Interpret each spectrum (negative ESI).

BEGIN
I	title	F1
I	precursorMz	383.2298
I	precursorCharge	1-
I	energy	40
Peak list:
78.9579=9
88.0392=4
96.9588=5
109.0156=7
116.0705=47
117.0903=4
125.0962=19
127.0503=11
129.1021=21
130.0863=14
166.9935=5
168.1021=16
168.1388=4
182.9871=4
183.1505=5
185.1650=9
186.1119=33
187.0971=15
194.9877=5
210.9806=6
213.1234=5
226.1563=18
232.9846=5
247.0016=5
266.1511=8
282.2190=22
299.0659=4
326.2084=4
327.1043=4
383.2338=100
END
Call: Tentative formulas, best first: C18H31N4O5- 0.12. Retention 5.5 min.

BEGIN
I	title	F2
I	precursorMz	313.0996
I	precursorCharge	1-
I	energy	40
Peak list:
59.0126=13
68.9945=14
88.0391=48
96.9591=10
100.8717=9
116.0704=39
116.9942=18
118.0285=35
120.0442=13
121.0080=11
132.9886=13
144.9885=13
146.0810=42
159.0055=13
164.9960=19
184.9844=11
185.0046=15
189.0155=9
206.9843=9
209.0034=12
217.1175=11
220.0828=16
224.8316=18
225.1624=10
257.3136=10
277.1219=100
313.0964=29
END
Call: Losses from the precursor: HCl to 277.1219. Tentative formulas, best first: C11H22ClN2O4S- 0.11. The spectrum may be mixed. Retention 5.4 min.

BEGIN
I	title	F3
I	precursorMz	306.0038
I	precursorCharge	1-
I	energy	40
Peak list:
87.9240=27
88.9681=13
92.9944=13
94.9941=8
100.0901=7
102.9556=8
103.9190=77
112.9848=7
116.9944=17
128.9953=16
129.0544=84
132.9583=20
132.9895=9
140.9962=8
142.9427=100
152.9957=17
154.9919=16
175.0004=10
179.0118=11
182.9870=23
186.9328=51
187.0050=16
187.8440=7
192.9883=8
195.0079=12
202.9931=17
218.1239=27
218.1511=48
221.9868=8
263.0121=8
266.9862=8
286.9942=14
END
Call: Probably not a sample metabolite as such: iron adduct ion, FeC10H13NO5Na-. (p = 0.57). Retention 5.6 min.

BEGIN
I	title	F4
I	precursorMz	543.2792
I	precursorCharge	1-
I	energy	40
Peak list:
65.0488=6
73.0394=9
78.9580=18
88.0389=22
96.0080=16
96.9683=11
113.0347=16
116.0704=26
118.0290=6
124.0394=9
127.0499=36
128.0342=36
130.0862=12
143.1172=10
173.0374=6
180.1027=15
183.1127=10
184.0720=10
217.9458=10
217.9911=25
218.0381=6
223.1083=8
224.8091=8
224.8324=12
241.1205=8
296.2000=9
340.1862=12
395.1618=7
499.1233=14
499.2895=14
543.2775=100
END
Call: Losses from the precursor: CO2 to 499.2895. Retention 5.4 min.

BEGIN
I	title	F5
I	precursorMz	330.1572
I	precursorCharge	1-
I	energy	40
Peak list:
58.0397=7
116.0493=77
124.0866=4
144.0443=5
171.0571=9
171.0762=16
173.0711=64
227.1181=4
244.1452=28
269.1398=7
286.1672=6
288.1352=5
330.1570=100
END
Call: Unassigned. Retention 5.2 min.

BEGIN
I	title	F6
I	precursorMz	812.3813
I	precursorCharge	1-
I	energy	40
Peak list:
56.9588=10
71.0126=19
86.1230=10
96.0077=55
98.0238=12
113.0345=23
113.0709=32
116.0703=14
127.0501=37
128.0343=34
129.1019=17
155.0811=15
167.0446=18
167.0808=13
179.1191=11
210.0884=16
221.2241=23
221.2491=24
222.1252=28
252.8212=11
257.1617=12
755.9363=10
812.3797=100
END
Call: Unknown. Retention 5.5 min.

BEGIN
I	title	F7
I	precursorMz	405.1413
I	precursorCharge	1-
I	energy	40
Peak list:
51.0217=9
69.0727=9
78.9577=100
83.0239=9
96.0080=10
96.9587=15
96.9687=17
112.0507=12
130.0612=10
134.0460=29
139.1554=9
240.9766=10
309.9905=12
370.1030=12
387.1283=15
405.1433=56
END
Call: Losses from the precursor: H2O to 387.1283, H2O + NH3 to 370.1030. Retention 5.2 min.

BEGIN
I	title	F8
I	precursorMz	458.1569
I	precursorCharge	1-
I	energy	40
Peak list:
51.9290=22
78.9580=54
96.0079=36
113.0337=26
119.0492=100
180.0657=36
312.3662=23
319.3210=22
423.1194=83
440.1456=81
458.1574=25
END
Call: Losses from the precursor: H2O to 440.1456, H2O + NH3 to 423.1194. Retention 5.3 min.

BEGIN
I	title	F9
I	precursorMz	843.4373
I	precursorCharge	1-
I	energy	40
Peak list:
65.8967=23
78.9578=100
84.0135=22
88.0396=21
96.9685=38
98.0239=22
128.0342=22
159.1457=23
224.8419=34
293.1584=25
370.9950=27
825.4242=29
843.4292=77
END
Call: Losses from the precursor: H2O to 825.4242. Retention 5.2 min.

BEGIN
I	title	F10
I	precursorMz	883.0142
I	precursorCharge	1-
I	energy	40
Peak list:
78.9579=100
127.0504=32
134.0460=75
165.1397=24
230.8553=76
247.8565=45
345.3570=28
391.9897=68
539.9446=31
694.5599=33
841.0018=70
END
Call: Losses from the precursor: C2H2O to 841.0018. Retention 5.2 min.

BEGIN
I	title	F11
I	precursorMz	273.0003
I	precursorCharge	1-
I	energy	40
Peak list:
62.0861=8
72.9359=9
92.9945=100 C3F3-
98.1248=9
117.0860=9
142.9915=26
146.9567=8
170.9868=33
190.9933=25 C5HF6O- (loss of CH3FO3)
208.9838=10 C5F7O- (loss of CH2O2 + H2O)
224.8109=24
233.1799=9
254.9903=11 C6H2F7O3- (loss of H2O)
270.1896=9
END
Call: Best ion formula, uncertain: C6H4F7O4-. Another ion of the same compound would help confirm this. (p = 0.86) The spectrum may be mixed. Retention 5.3 min.

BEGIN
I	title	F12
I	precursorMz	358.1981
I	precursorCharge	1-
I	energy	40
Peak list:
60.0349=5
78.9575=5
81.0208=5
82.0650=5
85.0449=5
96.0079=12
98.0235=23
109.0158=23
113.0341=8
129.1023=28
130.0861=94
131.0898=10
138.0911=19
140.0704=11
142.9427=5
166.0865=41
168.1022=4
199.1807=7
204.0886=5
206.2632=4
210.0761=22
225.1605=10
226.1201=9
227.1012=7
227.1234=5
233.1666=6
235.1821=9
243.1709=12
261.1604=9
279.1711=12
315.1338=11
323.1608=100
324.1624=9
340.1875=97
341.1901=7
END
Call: Losses from the precursor: H2O to 340.1875, H2O + NH3 to 323.1608. Tentative formulas, best first: C16H28N3O6- 0.68. Top candidate: [M-H]- of C16H29N3O6. If C16H28N3O6-: fragment formulas: 340.1875 C16H26N3O5-, 323.1608 C16H23N2O5-, 279.1711 C15H23N2O3-, 261.1604 C15H21N2O2-, 243.1709 C12H23N2O3-, 235.1821 C14H23N2O-, 233.1666 C14H21N2O-, 227.1234 C7H19N2O6-, 227.1012 C10H15N2O4-, 225.1605 C12H21N2O2-, 210.0761 C10H12NO4-, 204.0886 C8H14NO5-, 199.1807 C11H23N2O-, 168.1022 C9H14NO2-, 166.0865 C9H12NO2-, 140.0704 C7H10NO2-, 138.0911 C8H12NO-, 130.0861 C6H12NO2-, 129.1023 C6H13N2O-, 113.0341 C4H5N2O2-, 98.0235 C4H4NO2-, 96.0079 C4H2NO2-, 82.0650 C5H8N-. Retention 5.6 min.

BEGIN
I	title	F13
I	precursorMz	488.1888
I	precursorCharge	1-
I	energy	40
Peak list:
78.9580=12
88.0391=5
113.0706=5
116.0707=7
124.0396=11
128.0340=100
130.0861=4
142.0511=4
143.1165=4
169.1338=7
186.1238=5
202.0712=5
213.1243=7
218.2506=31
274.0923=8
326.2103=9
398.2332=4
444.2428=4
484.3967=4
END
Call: Not annotated. Retention 5.4 min.

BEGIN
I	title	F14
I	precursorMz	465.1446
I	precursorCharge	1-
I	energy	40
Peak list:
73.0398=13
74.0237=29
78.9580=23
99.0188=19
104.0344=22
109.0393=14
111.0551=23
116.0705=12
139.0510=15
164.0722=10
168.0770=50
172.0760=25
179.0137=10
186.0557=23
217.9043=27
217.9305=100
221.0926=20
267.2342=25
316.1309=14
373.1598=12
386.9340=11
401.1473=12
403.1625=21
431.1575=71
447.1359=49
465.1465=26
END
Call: Losses from the precursor: H2S to 431.1575. Retention 5.6 min.

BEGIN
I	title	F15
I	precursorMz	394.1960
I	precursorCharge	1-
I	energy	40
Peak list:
116.0705=17 C5H10NO2-
130.0862=11 C6H12NO2-
169.1333=20 C9H17N2O-
183.1497=13 C10H19N2O-
213.1235=7
326.2078=100 C16H28N3O4- (loss of CHNaO2)
327.2130=5
394.1963=14 C17H29N3NaO6- (precursor)
END
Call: Best ion formula, uncertain: C17H29N3NaO6-. Another ion of the same compound would help confirm this. (p = 0.87). Retention 5.5 min.

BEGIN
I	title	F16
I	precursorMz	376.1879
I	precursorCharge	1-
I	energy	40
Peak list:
113.0710=23 C5H9N2O-
114.0547=11 C5H8NO2-
119.0492=6 C8H7O-
163.0384=7 C9H7O3-
180.0655=11 C9H10NO3-
183.9127=14
233.1303=26
332.1988=9 C18H26N3O3- (loss of CO2)
376.1894=100 C19H26N3O5- (precursor)
END
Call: Tentatively Val-Pro-Tyr, CC(C)C(N)C(=O)N1CCCC1C(=O)NC(Cc1ccc(O)cc1)C(=O)O or a related isomer (C19H27N3O5, [M-H]-). Class: Carboxylic acids and derivatives. (p = 0.57). Retention 5.3 min.
Chance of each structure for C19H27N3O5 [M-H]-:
- 57% Val-Pro-Tyr, CC(C)C(N)C(=O)N1CCCC1C(=O)NC(Cc1ccc(O)cc1)C(=O)O
- 43% not listed

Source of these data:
Sample origin: Edwardsiella tarda
Acquired on: Agilent 6470A
Sample: strain: ATCC 15947; treatment: exogenous L-arginine; time: 5 h; material: Bacterial cells; medium: M9 minimal medium; sample source: Wild-type
Project: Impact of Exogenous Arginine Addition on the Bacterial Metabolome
